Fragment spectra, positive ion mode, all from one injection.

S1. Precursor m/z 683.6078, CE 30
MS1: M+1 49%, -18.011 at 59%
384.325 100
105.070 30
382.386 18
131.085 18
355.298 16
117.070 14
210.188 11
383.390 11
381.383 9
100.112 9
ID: Low-mass fragments fit 131.085 C10H11+, 117.070 C9H9+, 105.070 C8H9+, 100.112 C6H14N+. Formula candidates: C42H84O4P+ (56% of fragment height). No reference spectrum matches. Observed at 19.6 min.

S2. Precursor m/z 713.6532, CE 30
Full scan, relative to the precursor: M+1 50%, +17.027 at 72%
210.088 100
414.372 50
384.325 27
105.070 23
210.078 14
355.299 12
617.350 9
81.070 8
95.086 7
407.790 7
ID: Low-mass fragments fit 105.070 C8H9+, 95.086 C7H11+, 81.070 C6H9+. No formula scored well. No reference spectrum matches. Observed at 19.6 min.

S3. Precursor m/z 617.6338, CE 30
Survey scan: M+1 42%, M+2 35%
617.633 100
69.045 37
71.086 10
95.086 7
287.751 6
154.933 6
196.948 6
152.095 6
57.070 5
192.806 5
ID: Low-mass fragments fit 95.086 C7H11+, 71.086 C5H11+, 69.045 C3H5N2+. Formula candidates: C41H81N2O+ (37% of fragment height). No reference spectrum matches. Observed at 19.7 min.

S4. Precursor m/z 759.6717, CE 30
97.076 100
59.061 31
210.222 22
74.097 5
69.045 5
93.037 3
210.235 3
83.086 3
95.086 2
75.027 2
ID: Low-mass fragments fit 97.076 C5H9N2+, 74.097 C4H12N+, 69.045 C3H5N2+. No formula scored well. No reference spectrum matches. The spectrum may be mixed. Observed at 19.7 min.

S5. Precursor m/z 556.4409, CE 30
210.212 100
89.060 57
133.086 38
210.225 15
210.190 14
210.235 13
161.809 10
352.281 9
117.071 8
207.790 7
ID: Ion C28H62NO9+, likely [M+NH4]+ of C28H58O9; structure open. Much of the strong signal is not assigned to this ion. Observed at 19.7 min.

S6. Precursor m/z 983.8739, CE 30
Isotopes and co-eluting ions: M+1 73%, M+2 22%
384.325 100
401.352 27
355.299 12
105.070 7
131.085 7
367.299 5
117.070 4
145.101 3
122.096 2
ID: Low-mass fragments fit 131.085 C10H11+, 105.070 C8H9+. No formula scored well. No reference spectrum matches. Observed at 19.7 min.

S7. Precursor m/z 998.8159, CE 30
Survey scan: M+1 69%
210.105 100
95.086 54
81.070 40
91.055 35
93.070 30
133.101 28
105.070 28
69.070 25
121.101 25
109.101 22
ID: Ion formula probably C65H108NO6+. Observed at 19.7 min.
Annotated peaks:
  210.105 = C15H14O+•
  133.101 = C10H13+
  121.101 = C9H13+
  109.101 = C8H13+
  105.070 = C8H9+
  95.086 = C7H11+
  93.070 = C7H9+
  91.055 = C7H7+
  81.070 = C6H9+
  69.070 = C5H9+

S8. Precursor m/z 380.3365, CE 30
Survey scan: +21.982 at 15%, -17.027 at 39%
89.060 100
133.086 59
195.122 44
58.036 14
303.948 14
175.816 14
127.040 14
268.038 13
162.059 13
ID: [M+NH4]+ of C20H42O5; probably 3,6,9,12-Tetraoxatetracosan-1-ol, CCCCCCCCCCCCOCCOCCOCCOCCO or a near isomer. (p = 0.79). Observed at 19.7 min.
Annotated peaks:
  195.122 = C8H19O5+
Ranked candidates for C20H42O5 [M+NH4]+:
  3,6,9,12-Tetraoxatetracosan-1-ol, CCCCCCCCCCCCOCCOCCOCCOCCO: 0.33
  2-[2-[2-(2-dodecan-2-yloxyethoxy)ethoxy]ethoxy]ethanol, CCCCCCCCCCC(C)OCCOCCOCCOCCO: 0.09
  2-[2-[2-(2-dodecan-3-yloxyethoxy)ethoxy]ethoxy]ethanol, CCCCCCCCCC(CC)OCCOCCOCCOCCO: 0.06
  something else: 0.52

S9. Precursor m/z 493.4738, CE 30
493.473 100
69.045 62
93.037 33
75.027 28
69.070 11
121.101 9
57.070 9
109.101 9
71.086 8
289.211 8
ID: Low-mass fragments fit 121.101 C9H13+, 109.101 C8H13+, 71.086 C5H11+, 69.045 C3H5N2+, 57.070 C4H9+. No formula scored well. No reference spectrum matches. Observed at 19.7 min.

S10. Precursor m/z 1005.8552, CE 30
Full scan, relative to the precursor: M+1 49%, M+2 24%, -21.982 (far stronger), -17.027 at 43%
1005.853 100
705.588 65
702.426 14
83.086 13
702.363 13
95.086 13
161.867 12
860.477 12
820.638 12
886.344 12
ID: Low-mass fragments fit 95.086 C7H11+, 83.086 C6H11+. No formula scored well. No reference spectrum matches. Observed at 19.7 min.

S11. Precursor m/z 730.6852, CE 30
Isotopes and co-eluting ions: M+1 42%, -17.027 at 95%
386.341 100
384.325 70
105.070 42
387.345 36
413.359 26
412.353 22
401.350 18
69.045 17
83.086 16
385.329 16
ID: Low-mass fragments fit 105.070 C8H9+, 83.086 C6H11+, 69.045 C3H5N2+. No formula scored well. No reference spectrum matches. Observed at 19.7 min.

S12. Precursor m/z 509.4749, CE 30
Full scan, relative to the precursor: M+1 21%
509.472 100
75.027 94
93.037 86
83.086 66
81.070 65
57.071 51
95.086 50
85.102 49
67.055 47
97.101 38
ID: Low-mass fragments fit 97.101 C7H13+, 95.086 C7H11+, 85.102 C6H13+, 83.086 C6H11+, 81.070 C6H9+. Formula candidates: C33H65OS+ (56% of fragment height). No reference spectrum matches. Observed at 19.7 min.

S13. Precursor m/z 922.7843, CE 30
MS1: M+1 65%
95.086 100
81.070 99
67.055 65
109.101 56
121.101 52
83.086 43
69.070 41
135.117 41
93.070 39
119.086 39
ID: Ion formula probably C59H104NO6+. Observed at 19.7 min.
Annotated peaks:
  135.117 = C10H15+
  121.101 = C9H13+
  119.086 = C9H11+
  109.101 = C8H13+
  95.086 = C7H11+
  93.070 = C7H9+
  83.086 = C6H11+
  81.070 = C6H9+
  69.070 = C5H9+
  67.055 = C5H7+

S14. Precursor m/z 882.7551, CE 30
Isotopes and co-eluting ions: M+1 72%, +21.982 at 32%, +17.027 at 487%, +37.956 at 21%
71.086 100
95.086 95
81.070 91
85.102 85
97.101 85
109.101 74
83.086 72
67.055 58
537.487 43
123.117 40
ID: Ion C56H100NO6+, likely [M+NH4]+ of C56H96O6; structure open. Likely class: Glycerolipids. This scan alone may not settle the call. (p = 0.91). Observed at 19.7 min.
Annotated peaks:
  537.487 = C34H65O4+
  123.117 = C9H15+
  109.101 = C8H13+
  97.101 = C7H13+
  95.086 = C7H11+
  85.102 = C6H13+
  83.086 = C6H11+
  81.070 = C6H9+
  71.086 = C5H11+
  67.055 = C5H7+

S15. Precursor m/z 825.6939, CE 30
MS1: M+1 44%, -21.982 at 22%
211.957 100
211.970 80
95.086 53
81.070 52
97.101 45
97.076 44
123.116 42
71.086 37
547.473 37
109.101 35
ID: Ion formula probably C51H94NaO6+. This ion alone may not settle the call. (p = 0.77). Observed at 19.7 min.
Annotated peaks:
  547.473 = C35H63O4+
  123.116 = C9H15+
  109.101 = C8H13+
  97.101 = C7H13+
  95.086 = C7H11+
  81.070 = C6H9+
  71.086 = C5H11+

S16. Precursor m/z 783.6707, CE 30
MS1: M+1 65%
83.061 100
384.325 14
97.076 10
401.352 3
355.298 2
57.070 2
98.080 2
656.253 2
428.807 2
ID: Low-mass fragments fit 97.076 C5H9N2+, 83.061 C4H7N2+. No formula scored well. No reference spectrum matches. Observed at 19.7 min.

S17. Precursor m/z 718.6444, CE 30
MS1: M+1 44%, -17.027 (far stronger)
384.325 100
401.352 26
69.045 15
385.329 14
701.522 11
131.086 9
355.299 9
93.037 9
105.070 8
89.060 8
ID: Low-mass fragments fit 131.086 C10H11+, 105.070 C8H9+, 89.060 C4H9O2+, 69.045 C3H5N2+. Formula candidates: C44H84N3O4+ (64% of fragment height). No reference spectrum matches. Observed at 19.7 min.

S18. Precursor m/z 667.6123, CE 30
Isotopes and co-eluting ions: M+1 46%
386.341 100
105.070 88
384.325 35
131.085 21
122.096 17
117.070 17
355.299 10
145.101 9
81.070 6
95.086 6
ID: Low-mass fragments fit 145.101 C11H13+, 131.085 C10H11+, 122.096 C8H12N+, 117.070 C9H9+, 105.070 C8H9+, 95.086 C7H11+, 81.070 C6H9+. No formula scored well. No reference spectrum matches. Observed at 19.7 min.

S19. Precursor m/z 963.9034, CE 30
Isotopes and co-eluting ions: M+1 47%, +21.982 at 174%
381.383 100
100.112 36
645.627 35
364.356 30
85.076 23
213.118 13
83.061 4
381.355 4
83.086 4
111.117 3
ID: Low-mass fragments fit 100.112 C6H14N+, 85.076 C4H9N2+. No formula scored well. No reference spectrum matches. Observed at 19.7 min.

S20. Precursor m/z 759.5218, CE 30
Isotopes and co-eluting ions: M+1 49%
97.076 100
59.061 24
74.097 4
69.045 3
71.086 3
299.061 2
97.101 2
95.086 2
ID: Low-mass fragments fit 97.076 C5H9N2+. Formula candidates: C37H71N6O10+ (62% of fragment height); C47H72N2O4P+ (62% of fragment height). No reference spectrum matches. Observed at 19.7 min.

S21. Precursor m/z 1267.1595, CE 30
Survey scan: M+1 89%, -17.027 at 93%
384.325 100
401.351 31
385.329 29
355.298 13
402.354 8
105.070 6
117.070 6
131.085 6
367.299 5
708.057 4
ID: Low-mass fragments fit 131.085 C10H11+, 117.070 C9H9+, 105.070 C8H9+. No formula scored well. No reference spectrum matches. Observed at 19.8 min.

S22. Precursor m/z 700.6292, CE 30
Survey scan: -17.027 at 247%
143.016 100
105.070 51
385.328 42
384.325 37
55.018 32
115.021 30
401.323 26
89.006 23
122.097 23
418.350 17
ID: Low-mass fragments fit 122.097 C8H12N+, 105.070 C8H9+. No formula scored well. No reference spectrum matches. Observed at 19.8 min.

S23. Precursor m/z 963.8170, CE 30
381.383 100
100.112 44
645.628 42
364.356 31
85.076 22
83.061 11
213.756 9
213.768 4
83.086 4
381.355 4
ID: Low-mass fragments fit 100.112 C6H14N+, 85.076 C4H9N2+, 83.061 C4H7N2+. No formula scored well. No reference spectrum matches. The spectrum may be mixed. Observed at 19.8 min.

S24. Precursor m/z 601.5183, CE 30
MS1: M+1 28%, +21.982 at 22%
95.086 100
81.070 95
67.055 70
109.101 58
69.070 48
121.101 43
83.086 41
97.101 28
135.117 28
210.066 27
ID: Ion C39H69O4+, likely [M+H-H2O]+ of C39H70O5; structure open. (p = 0.90). Observed at 19.8 min.
Annotated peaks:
  135.117 = C10H15+
  121.101 = C9H13+
  109.101 = C8H13+
  97.101 = C7H13+
  95.086 = C7H11+
  83.086 = C6H11+
  81.070 = C6H9+
  69.070 = C5H9+
  67.055 = C5H7+

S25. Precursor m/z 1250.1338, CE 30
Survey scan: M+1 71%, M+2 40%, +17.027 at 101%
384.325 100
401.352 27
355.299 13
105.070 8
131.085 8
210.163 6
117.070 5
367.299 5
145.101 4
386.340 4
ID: Low-mass fragments fit 131.085 C10H11+, 117.070 C9H9+, 105.070 C8H9+. No formula scored well. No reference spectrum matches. Observed at 19.8 min.

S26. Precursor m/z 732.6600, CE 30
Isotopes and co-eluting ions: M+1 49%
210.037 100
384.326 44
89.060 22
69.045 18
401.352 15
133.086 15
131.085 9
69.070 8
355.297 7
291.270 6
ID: Low-mass fragments fit 133.086 C6H13O3+, 131.085 C10H11+, 89.060 C4H9O2+, 69.070 C5H9+, 69.045 C3H5N2+. No formula scored well. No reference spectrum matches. Observed at 19.8 min.

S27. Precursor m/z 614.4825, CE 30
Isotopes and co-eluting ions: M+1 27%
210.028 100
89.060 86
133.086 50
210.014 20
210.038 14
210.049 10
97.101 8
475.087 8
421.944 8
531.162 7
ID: Ion formula probably C31H68NO10+. Observed at 19.8 min.

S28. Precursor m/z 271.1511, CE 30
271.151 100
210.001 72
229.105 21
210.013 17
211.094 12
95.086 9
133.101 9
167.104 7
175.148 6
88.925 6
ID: Neutral losses: C3H6 to 229.105. Low-mass fragments fit 133.101 C10H13+, 95.086 C7H11+. No formula scored well. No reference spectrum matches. Observed at 19.8 min.

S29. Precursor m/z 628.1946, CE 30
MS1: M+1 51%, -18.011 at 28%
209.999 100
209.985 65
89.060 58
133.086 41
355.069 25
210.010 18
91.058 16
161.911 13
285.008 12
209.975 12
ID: Low-mass fragments fit 133.086 C6H13O3+, 89.060 C4H9O2+. No formula scored well. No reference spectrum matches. Observed at 19.8 min.

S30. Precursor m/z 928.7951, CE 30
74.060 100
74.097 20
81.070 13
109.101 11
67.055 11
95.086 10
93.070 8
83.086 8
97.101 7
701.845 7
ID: Low-mass fragments fit 109.101 C8H13+, 97.101 C7H13+, 95.086 C7H11+, 93.070 C7H9+, 83.086 C6H11+, 81.070 C6H9+, 74.097 C4H12N+, 74.060 C3H8NO+, 67.055 C5H7+. No formula scored well. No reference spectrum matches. The spectrum may be mixed. Observed at 19.8 min.

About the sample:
MS platform: Thermo Q Exactive HF-X Orbitrap
Run type: pooled QC
Method: reversed phase C30, polarity switching
Sample: sec fraction: QC Pool; sample source: Plasma VLDL Fraction; chromatography: Reversed phase; Thermo Accucore C30 (150 x 2.1 mm, 2.6 µm); material: Blood (plasma)
Project: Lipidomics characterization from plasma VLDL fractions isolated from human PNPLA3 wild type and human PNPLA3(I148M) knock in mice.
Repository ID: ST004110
